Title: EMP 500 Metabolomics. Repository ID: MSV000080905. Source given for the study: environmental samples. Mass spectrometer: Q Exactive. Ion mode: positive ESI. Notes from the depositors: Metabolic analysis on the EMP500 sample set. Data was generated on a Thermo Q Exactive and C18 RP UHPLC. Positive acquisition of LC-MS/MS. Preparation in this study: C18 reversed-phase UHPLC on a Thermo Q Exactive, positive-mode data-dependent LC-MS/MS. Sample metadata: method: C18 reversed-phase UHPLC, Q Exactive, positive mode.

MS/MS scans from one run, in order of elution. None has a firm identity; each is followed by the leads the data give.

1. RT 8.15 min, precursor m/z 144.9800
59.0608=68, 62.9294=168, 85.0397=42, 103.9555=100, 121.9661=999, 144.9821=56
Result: Likely inorganic or metal-containing ion. This scan alone may not settle the call. Estimated probability 0.78.

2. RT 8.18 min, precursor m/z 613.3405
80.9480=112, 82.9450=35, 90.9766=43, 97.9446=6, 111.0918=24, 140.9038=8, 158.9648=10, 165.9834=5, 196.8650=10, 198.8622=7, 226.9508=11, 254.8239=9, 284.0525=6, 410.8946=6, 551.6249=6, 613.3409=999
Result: Ion formula C26H54NaO14+; adduct and structure open. This ion alone may not settle the call.

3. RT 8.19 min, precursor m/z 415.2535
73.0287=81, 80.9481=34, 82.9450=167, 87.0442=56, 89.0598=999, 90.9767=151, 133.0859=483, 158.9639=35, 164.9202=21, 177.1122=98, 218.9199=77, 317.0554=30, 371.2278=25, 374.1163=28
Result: [M+H]+ of C18H38O10; probably Nonaethylene glycol, OCCOCCOCCOCCOCCOCCOCCOCCOCCO or a near isomer. Estimated probability 0.90.
Structure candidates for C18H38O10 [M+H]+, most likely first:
  Nonaethylene glycol, OCCOCCOCCOCCOCCOCCOCCOCCOCCO: 44%
  other: 56%
Annotated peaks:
  m/z 89.0598 C4H9O2+
  m/z 87.0442 C4H7O2+
  m/z 73.0287 C3H5O2+
